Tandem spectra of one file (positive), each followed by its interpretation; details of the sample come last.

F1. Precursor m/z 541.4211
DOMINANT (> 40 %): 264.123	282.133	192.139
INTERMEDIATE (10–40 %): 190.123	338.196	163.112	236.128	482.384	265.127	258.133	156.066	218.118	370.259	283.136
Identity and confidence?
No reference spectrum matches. No formula scored well. Low-mass fragments fit 156.066 C7H10NO3+. RT = 5.8 min

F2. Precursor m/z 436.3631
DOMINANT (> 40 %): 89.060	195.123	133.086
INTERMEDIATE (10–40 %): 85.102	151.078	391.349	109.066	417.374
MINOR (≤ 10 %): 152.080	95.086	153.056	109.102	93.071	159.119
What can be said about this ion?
Ion C23H50NO6+, likely [M+NH4]+ of C23H46O6; structure open. Likely class: Carboxylic acids and derivatives. A better scan would help confirm this. RT = 5.8 min.
Peak assignments: 85.102 = C6H13+; 93.071 = C7H9+; 95.086 = C7H11+; 109.102 = C8H13+; 195.123 = C8H19O5+
Structure candidates for C23H46O6 [M+NH4]+, most likely first: CCCCCCCCCCCCCCOCCOCCOCCOCCOC=O (in silico), p=10%; none of these, p=90%

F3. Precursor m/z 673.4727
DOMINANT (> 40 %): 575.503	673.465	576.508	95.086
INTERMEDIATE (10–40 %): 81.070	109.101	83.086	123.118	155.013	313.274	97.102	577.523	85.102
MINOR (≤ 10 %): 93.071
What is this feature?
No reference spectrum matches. No formula scored well. Low-mass fragments fit 109.101 C8H13+, 95.086 C7H11+, 83.086 C6H11+, 81.070 C6H9+. RT = 5.9 min

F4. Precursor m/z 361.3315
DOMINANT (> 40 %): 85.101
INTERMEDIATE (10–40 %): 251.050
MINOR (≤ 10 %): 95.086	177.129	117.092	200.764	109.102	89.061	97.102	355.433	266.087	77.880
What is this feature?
Ion C21H45O4+, likely [M+H]+ of C21H44O4; structure open. A better scan would help confirm this. RT = 5.9 min.
Peak assignments: 85.101 = C6H13+; 95.086 = C7H11+; 97.102 = C7H13+; 109.102 = C8H13+; 117.092 = C6H13O2+
Structure candidates for C21H44O4 [M+H]+, most likely first: 1-[1-(1-dodecoxypropan-2-yloxy)propan-2-yloxy]propan-2-ol, CCCCCCCCCCCCOCC(C)OCC(C)OCC(C)O, p=9%; 2-[2-(2-pentadecoxyethoxy)ethoxy]ethanol, CCCCCCCCCCCCCCCOCCOCCOCCO, p=5%; 2-[2-(2-dodecoxypropoxy)propoxy]propan-1-ol, CCCCCCCCCCCCOC(C)COC(C)COC(C)CO, p=3%; none of these, p=83%

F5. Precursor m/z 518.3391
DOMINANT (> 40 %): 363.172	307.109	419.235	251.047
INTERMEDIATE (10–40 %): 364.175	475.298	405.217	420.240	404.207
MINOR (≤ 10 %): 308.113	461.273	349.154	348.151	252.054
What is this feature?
Ion formula probably C30H49NO4P+. RT = 5.9 min.
Peak assignments: 251.047 = C12H12O4P+; 307.109 = C16H20O4P+; 363.172 = C20H28O4P+; 419.235 = C24H36O4P+; 475.298 = C28H44O4P+

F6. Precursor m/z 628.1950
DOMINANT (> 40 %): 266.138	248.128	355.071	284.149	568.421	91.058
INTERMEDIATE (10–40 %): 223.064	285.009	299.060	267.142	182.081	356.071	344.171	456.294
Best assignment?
Likely siloxane background ion. A better scan would help confirm this. RT = 5.9 min

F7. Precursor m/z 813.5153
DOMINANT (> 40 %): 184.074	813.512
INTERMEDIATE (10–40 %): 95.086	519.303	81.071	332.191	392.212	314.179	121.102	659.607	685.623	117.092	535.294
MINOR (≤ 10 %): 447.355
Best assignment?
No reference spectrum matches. No formula scored well. Low-mass fragments fit 121.102 C9H13+, 95.086 C7H11+, 81.071 C6H9+. RT = 5.9 min

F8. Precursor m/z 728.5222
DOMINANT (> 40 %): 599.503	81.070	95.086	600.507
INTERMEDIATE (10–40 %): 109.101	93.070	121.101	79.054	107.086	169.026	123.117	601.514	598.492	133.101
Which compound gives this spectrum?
[M+NH4]+ of C40H71O8P; probably CCCCCC=CCC=CCCCCCCCC(=O)OCC(COP(=O)(O)OC)OC(=O)CCCCCCCC=CCC=CCCCCC or a near isomer. RT = 5.9 min.
Peak assignments: 79.054 = C6H7+; 81.070 = C6H9+; 93.070 = C7H9+; 95.086 = C7H11+; 107.086 = C8H11+; 109.101 = C8H13+; 121.101 = C9H13+; 123.117 = C9H15+; 133.101 = C10H13+; 169.026 = C4H10O5P+; 599.503 = C39H67O4+
Structure candidates for C40H71O8P [M+NH4]+, most likely first: CCCCCC=CCC=CCCCCCCCC(=O)OCC(COP(=O)(O)OC)OC(=O)CCCCCCCC=CCC=CCCCCC, p=72%; CCC=CCC=CCC=CCCCCCCCCCC(=O)OC(COC(=O)CCCCCCCC=CCCCCCC)COP(=O)(O)OC, p=3%; none of these, p=25%

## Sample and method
Organism: Zea mays with Bacillus subtilis
Acquired on: Q-Exactive
Study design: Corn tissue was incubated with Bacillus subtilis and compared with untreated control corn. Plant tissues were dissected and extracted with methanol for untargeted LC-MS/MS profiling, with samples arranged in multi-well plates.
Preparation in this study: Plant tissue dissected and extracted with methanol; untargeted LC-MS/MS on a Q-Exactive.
Extract: methanol
Material: corn plant tissue
Treatment: Bacillus subtilis inoculation
Dataset: Corn-Bacillus Interaction V
